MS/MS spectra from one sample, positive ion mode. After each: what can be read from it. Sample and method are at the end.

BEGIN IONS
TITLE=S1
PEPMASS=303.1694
257.1664 100 C16H21N2O+ (CH2O2 lost)
303.1707 56 precursor
285.1620 42 C17H21N2O2+ (H2O lost)
173.1111 18
145.0774 17 C9H9N2+ (C8H14O3 lost)
258.1711 15
168.1273 14
259.1728 13
284.0784 13
95.0662 12
172.0962 12 C8H14NO3+ (C9H9N lost)
188.1222 12
267.1451 12
289.1516 12 C16H21N2O3+ (CH2 lost)
END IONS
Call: Best ion formula, uncertain: C17H23N2O3+. Estimated probability 0.63. RT = 3.4 min

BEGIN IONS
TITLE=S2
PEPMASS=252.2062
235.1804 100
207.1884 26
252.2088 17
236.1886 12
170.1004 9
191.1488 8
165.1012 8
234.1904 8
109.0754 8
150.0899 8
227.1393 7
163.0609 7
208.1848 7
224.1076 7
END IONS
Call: Losses from the precursor: NH3 to 235.1804. Candidate ion formulas, none certain: C14H26N3O+ 0.59. Top candidate: [M+H]+ of C14H25N3O. Under C14H26N3O+: main product ions: 235.1804 C14H23N2O+, 165.1012 C9H13N2O+, 150.0899 C9H12NO+, 109.0754 C6H9N2+. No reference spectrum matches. RT = 3.6 min

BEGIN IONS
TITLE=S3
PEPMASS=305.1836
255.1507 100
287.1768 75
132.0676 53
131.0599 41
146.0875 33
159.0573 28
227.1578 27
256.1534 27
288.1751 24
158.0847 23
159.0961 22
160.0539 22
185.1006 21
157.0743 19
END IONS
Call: Composition C17H25N2O3+; not identified further. A better scan would help confirm this. Some main peaks are unassigned, so the spectrum may be mixed. RT = 4.1 min

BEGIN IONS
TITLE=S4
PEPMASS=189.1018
159.0927 100 C10H11N2+ (CH2O lost)
160.0958 29
131.0597 27 C8H7N2+ (C3H6O lost)
173.9604 18
156.9288 15
132.9585 14
172.0380 14
171.1081 11
173.1199 11
189.1027 11 precursor
161.0761 10
END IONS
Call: Best ion formula, uncertain: C11H13N2O+. This ion alone may not settle the call. Estimated probability 0.68. RT = 1.7 min

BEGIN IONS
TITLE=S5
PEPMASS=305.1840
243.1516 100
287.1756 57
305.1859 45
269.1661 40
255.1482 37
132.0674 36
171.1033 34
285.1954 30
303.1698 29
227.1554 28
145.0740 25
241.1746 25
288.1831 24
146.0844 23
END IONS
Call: Losses from the precursor: H2O to 287.1756, 2 H2O to 269.1661. Candidate ion formulas, none certain: C17H25N2O3+ 0.79. Top candidate: [M+H]+ of C17H24N2O3. Under C17H25N2O3+: peaks explained: 287.1756 C17H23N2O2+, 269.1661 C17H21N2O+, 255.1482 C16H19N2O+, 243.1516 C15H19N2O+, 227.1554 C15H19N2+, 171.1033 C9H15O3+. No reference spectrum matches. RT = 3.5 min

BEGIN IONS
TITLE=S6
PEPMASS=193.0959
145.0766 100 C9H9N2+ (CH4O2 lost)
175.0881 56 C10H11N2O+ (H2O lost)
148.0640 21
193.0988 15 precursor
176.0967 14
134.0471 13
147.0554 12 C8H7N2O+ (C2H6O lost)
146.0773 12
119.0606 11 C7H7N2+ (C3H6O2 lost)
147.0953 10
92.0462 9
135.0549 8 C7H7N2O+ (C3H6O lost)
136.0603 7
57.9120 7
END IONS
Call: Ion C10H13N2O2+, likely [M+H]+ of C10H12N2O2; structure open. Estimated probability 0.89. RT = 0.7 min.
Candidates for C10H12N2O2 [M+H]+, with the chance of each: 1-(6-methoxy-1H-benzimidazol-2-yl)ethanol, COc1ccc2nc(C(C)O)[nH]c2c1 (10%) | CC(O)c1nc2c(O)cccc2n1C (in silico) (5%) | OCCCc1nc2cccc(O)c2[nH]1 (in silico) (4%) | other (81%)

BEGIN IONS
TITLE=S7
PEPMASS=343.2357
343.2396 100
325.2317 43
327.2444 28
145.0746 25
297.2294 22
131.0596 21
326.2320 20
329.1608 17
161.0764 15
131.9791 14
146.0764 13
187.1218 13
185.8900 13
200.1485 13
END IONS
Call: Losses from the precursor: CH2O2 to 297.2294. Candidate ion formulas, none certain: C18H35N2O2S+ 0.18. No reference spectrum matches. RT = 4.8 min

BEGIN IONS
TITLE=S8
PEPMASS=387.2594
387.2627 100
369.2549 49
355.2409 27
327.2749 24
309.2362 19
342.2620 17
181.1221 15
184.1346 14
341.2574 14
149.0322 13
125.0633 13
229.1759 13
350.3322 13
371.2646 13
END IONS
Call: Losses from the precursor: CH2O2 to 341.2574. Formula: undetermined. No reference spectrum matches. RT = 5.0 min

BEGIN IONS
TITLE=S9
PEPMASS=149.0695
131.0606 100 C8H7N2+ (H2O lost)
104.0496 25 C7H6N+ (CH3NO lost)
149.0710 15 precursor
119.0607 10 C7H7N2+ (CH2O lost)
57.9877 9
132.0677 9
105.0284 8
105.0549 7
86.8634 4
END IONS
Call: Ion C8H9N2O+, likely [M+H]+ of C8H8N2O; structure open. A better scan would help confirm this. Estimated probability 0.79. RT = 0.6 min.
Candidates for C8H8N2O [M+H]+, with the chance of each: 1H-benzimidazol-2-ylmethanol, OCc1nc2ccccc2[nH]1 (20%) | other (80%)

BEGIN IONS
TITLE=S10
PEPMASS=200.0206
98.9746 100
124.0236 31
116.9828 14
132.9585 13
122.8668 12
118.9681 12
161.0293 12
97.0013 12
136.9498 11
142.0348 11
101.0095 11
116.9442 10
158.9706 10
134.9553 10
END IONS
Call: Candidate ion formulas, none certain: C4H10NO6S+ 0.30. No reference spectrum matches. RT = 0.2 min

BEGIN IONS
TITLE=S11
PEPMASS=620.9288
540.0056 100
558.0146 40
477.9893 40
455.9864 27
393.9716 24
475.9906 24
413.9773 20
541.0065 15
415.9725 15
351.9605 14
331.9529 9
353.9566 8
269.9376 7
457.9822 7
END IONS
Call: Likely inorganic or metal-containing ion. Estimated probability 0.80. RT = 2.3 min

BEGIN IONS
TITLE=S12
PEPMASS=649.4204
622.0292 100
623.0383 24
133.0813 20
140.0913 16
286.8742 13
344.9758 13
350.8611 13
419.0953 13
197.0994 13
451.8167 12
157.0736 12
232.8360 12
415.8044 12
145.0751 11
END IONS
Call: Small ions: 140.0913 C5H10N5+. Formula: undetermined. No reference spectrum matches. RT = 4.9 min

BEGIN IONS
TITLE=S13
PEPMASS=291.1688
273.1609 100 C16H21N2O2+ (H2O lost)
241.1355 77 C15H17N2O+ (CH6O2 lost)
159.0566 70 C9H7N2O+ (C7H16O2 lost)
132.0678 54
259.1464 48 C15H19N2O2+ (CH4O lost)
291.1698 41 precursor
231.1520 36
213.1398 32 C14H17N2+ (C2H6O3 lost)
158.0834 31
131.0616 26 C8H7N2+ (C8H16O3 lost)
260.1507 20
145.0759 18 C9H9N2+ (C7H14O3 lost)
148.0622 17
274.1619 15
END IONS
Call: Ion C16H23N2O3+, likely [M+H]+ of C16H22N2O3; structure open. Estimated probability 0.88. RT = 3.8 min

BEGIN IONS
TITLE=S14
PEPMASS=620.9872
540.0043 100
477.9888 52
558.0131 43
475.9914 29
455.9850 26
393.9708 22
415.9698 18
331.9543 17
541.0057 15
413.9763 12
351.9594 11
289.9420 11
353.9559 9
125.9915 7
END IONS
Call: Likely inorganic or metal-containing ion. Estimated probability 0.80. RT = 1.0 min

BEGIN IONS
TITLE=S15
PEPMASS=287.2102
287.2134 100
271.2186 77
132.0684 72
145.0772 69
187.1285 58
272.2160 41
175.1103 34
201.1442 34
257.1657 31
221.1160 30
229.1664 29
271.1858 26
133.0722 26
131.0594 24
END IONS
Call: Candidate ion formulas, none certain: C18H27N2O+ 0.24. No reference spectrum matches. RT = 4.4 min

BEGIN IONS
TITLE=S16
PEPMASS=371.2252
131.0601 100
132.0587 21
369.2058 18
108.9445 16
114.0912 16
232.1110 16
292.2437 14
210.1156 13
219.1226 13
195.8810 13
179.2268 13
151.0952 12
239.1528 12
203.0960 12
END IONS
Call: Best ion formula, uncertain: C16H35O9+. This ion alone may not settle the call. Some main peaks are unassigned, so the spectrum may be mixed. RT = 3.1 min

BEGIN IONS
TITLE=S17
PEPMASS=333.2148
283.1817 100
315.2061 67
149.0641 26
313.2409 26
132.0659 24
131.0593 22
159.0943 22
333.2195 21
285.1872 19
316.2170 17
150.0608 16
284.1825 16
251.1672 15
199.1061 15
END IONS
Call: Losses from the precursor: H2O to 315.2061. Candidate ion formulas, none certain: C19H29N2O3+ 0.81. Top candidate: [M+H]+ of C19H28N2O3. Under C19H29N2O3+: main product ions: 315.2061 C19H27N2O2+, 283.1817 C18H23N2O+, 199.1061 C9H15N2O3+, 132.0659 C5H10NO3+, 131.0593 C8H7N2+. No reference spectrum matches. RT = 4.3 min

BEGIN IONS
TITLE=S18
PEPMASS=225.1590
193.1348 100 C11H17N2O+ (CH4O lost)
225.1601 24 precursor
165.1389 20 C10H17N2+ (C2H4O2 lost)
55.0870 12
175.1253 12
95.0583 11
157.1034 11
105.0387 10
123.0897 9
148.1232 9
107.0743 8
166.1442 8
132.0682 8
194.1373 8
END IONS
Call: Best ion formula, uncertain: C12H21N2O2+. Estimated probability 0.60. RT = 3.6 min

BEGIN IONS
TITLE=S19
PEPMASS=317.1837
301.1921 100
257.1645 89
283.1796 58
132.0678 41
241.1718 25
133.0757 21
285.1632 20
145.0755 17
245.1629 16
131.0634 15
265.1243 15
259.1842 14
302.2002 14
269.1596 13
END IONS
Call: Losses from the precursor: C2H4O2 to 257.1645. Candidate ion formulas, none certain: C18H25N2O3+ 0.77. Top candidate: [M+H]+ of C18H24N2O3. Under C18H25N2O3+: fragments: 257.1645 C16H21N2O+, 245.1629 C15H21N2O+, 241.1718 C16H21N2+, 145.0755 C9H9N2+, 133.0757 C8H9N2+. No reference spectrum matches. RT = 3.8 min

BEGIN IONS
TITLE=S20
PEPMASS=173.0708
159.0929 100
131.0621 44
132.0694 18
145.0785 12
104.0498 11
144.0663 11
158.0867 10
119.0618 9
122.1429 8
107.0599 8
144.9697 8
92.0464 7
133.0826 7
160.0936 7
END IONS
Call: Best ion formula, uncertain: C10H9N2O+. Some main peaks are unassigned, so the spectrum may be mixed. RT = 0.8 min

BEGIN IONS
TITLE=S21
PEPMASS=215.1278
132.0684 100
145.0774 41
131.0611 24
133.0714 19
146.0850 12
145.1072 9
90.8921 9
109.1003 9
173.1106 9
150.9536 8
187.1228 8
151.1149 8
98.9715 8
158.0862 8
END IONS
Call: Candidate ion formulas, none certain: C12H15N4+ 0.19. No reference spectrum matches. RT = 4.3 min

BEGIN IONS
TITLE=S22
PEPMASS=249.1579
159.0927 100 C10H11N2+ (C4H10O2 lost)
177.1019 68 C10H13N2O+ (C4H8O lost)
249.1599 62 precursor
231.1123 32
131.0593 20 C8H7N2+ (C6H14O2 lost)
160.0962 19
185.1084 17 C12H13N2+ (C2H8O2 lost)
213.1051 14
178.1044 14
118.0540 11
169.0817 10
231.1480 10 C14H19N2O+ (H2O lost)
171.0921 7 C11H11N2+ (C3H10O2 lost)
183.1011 7
END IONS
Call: Best ion formula, uncertain: C14H21N2O2+. Estimated probability 0.58. RT = 1.5 min

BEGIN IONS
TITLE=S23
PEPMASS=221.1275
159.0925 100 C10H11N2+ (C2H6O2 lost)
173.1096 29
132.0681 28
189.1039 23 C11H13N2O+ (CH4O lost)
177.1041 17 C10H13N2O+ (C2H4O lost)
201.0984 11
145.0764 10 C9H9N2+ (C3H8O2 lost)
160.0967 10
104.8715 8
117.0649 8 C4H9N2O2+ (C8H8 lost)
157.0810 7
62.0170 7
133.0690 7
131.0627 7
END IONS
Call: Ion C12H17N2O2+, likely [M+H]+ of C12H16N2O2; structure open. Estimated probability 0.80. RT = 2.0 min

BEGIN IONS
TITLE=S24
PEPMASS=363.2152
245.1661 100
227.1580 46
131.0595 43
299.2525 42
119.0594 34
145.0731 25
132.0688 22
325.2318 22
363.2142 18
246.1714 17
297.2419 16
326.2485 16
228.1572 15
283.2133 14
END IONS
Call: Best ion formula, uncertain: C22H27N4O+. A better scan would help confirm this. RT = 4.4 min

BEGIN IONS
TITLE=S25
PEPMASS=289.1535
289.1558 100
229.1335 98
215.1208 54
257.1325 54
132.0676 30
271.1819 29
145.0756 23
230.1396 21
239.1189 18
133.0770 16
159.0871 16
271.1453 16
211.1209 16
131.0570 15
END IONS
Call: Best ion formula, uncertain: C16H21N2O3+. RT = 3.3 min

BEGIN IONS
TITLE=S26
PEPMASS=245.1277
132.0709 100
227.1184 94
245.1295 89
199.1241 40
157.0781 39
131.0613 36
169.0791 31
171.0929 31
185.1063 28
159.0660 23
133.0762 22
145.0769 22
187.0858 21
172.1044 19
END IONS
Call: Ion C14H17N2O2+, likely [M+H]+ of C14H16N2O2; structure open. RT = 2.6 min

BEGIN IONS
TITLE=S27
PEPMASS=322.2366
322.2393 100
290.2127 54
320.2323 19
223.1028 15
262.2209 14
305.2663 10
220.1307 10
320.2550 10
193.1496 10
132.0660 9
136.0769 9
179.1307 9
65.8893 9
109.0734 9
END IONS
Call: Best ion formula, uncertain: C19H32NO3+. RT = 4.9 min

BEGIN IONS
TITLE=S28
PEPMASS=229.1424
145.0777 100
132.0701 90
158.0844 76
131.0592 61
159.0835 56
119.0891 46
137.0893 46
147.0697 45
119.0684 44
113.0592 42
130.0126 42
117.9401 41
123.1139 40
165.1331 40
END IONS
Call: Small ions: 119.0684 C5H11O3+. Formula: undetermined. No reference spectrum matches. RT = 4.8 min

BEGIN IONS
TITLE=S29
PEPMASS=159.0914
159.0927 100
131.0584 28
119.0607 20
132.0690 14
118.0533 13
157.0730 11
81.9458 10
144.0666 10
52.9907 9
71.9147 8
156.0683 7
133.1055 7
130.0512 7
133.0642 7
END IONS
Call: Composition C10H11N2+; not identified further. A better scan would help confirm this. RT = 0.8 min

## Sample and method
MS platform: impact
Preparation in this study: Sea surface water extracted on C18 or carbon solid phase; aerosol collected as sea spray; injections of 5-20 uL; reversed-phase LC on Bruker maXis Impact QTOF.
Extract: carbon solid-phase filter
Method: injection 20 uL
Material: sea surface water
Dataset: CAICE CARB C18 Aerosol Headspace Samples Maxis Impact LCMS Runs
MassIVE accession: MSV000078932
